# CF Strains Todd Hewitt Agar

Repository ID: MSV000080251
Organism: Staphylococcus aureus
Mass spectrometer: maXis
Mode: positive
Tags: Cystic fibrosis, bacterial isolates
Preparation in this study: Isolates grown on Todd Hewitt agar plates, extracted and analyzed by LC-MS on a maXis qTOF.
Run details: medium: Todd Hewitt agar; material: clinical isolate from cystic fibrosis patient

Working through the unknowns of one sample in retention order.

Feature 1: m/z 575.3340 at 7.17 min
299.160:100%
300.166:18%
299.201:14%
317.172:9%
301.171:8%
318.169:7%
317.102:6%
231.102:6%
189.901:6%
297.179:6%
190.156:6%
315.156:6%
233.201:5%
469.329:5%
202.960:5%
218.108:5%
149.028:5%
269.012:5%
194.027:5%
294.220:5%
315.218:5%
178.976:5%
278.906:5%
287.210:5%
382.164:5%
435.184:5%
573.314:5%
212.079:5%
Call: Ion formula probably C34H48NaO6+. Confidence 0.55.

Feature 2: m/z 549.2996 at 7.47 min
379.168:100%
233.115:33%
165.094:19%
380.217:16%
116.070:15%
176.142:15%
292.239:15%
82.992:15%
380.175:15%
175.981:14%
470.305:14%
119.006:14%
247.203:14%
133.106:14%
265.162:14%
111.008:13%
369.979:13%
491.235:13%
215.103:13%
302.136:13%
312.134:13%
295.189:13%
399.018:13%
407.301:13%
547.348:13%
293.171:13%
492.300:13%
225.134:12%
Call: Fragments with one fitting formula: 116.070 C5H10NO2+, 111.008 C5H3O3+.

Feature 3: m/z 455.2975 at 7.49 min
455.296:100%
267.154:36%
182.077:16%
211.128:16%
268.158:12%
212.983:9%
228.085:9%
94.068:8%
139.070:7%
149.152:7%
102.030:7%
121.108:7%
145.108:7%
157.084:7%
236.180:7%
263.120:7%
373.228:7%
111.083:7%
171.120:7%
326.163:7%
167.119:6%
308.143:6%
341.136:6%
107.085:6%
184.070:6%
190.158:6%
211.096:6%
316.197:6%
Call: Fragments with one fitting formula: 167.119 C9H15N2O+.

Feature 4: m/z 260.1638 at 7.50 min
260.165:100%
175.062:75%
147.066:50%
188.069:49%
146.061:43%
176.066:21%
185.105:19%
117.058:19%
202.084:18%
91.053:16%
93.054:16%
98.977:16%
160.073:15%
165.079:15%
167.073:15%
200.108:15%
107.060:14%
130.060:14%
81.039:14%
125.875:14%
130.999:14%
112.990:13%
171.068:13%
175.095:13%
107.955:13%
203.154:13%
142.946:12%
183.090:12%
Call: Fragments: 202.084 C12H12NO2+, 188.069 C11H10NO2+, 146.061 C9H8NO+. [M+H]+ of C16H21NO2; a weak lead is 2-heptyl-3-hydroxy-4(1H)-Quinolone, CCCCCCCc1nc2ccccc2c(O)c1O or something close to it.

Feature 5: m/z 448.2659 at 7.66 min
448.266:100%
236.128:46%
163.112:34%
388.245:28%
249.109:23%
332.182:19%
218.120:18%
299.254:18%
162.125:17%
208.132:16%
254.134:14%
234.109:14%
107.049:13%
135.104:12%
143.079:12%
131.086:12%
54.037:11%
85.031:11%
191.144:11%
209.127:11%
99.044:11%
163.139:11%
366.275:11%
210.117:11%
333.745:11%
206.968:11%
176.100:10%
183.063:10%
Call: Neutral losses: C2H4O2 to 388.245. Fragments with one fitting formula: 163.112 C11H15O+, 131.086 C10H11+.

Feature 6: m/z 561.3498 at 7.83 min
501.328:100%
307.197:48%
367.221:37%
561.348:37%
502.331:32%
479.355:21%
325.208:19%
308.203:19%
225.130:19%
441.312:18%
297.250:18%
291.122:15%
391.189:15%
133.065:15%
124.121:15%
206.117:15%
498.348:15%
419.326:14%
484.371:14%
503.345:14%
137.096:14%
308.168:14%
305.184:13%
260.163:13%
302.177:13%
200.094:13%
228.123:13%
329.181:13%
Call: Neutral losses: C2H4O2 to 501.328. Fragments with one fitting formula: 137.096 C9H13O+.

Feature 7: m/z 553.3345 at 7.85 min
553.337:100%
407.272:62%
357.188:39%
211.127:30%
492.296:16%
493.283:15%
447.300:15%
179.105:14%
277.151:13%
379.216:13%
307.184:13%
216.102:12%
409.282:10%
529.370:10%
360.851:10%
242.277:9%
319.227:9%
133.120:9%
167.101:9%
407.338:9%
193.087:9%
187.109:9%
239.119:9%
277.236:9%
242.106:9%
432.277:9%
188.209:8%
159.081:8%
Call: The ion is C28H50NaO9+. A better scan would help confirm this.

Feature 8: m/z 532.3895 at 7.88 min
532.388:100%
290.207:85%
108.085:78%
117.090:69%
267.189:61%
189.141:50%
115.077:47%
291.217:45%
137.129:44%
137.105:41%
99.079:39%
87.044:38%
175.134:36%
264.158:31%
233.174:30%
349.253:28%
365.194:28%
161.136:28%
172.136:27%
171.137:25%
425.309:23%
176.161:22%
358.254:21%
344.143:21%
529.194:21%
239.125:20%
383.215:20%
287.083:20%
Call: Fragments with one fitting formula: 87.044 C4H7O2+.

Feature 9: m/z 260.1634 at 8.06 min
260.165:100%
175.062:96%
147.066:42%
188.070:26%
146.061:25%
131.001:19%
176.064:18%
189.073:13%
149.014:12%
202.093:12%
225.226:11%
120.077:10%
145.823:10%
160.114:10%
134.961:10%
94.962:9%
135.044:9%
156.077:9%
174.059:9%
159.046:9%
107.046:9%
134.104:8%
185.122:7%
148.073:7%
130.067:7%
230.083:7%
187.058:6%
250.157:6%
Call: Peaks explained: 188.070 C11H10NO2+, 135.044 C8H7O2+. Tentatively 2-heptyl-3-hydroxy-4(1H)-Quinolone, CCCCCCCc1nc2ccccc2c(O)c1O (C16H21NO2, [M+H]+). Class: Quinolines and derivatives. Confidence 0.52.
Ranked candidates for C16H21NO2 [M+H]+: 2-heptyl-3-hydroxy-4(1H)-Quinolone, CCCCCCCc1nc2ccccc2c(O)c1O 0.52; something else 0.48

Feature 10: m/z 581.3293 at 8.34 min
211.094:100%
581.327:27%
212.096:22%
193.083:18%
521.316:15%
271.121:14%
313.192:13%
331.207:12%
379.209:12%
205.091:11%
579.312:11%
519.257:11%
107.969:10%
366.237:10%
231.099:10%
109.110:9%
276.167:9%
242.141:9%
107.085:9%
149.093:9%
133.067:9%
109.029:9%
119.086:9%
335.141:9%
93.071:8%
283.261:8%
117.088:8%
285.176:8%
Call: Fragments with one fitting formula: 119.086 C9H11+, 109.029 C6H5O2+, 107.085 C8H11+.

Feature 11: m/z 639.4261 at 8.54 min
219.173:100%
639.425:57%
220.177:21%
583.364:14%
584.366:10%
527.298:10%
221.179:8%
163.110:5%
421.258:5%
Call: Ion formula probably C39H59O7+. This ion alone may not settle the call. Confidence 0.70.

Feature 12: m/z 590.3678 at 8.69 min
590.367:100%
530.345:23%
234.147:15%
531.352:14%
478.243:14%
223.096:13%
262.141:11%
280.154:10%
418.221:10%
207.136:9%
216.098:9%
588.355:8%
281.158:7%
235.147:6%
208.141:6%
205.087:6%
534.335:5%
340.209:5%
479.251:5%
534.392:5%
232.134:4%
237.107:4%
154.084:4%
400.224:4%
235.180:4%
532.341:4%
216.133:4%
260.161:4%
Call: Ranked ion formulas (unconfirmed): C33H52NO8+, score 0.48. Neutral losses: C2H4O2 to 530.345.

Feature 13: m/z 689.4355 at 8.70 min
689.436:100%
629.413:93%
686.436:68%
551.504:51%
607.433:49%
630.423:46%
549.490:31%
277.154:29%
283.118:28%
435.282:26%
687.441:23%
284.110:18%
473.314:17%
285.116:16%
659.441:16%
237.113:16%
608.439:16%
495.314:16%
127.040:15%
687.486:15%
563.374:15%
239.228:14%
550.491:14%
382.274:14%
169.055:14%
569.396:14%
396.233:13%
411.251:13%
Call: Ion formula probably C34H57N8O7+. The call may need more than this one scan. Confidence 0.59.

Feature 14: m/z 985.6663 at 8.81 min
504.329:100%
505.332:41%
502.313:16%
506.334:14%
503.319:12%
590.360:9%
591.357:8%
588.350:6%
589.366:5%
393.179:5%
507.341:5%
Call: Ion formula probably C54H94N2NaO12+. Confidence 0.65.

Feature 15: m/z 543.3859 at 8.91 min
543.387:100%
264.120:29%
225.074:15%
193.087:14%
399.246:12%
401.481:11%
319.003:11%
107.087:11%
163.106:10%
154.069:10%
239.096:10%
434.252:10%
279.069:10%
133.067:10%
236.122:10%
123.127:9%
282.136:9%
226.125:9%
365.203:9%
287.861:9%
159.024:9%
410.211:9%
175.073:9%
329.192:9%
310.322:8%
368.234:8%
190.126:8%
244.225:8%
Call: No confident match or formula.
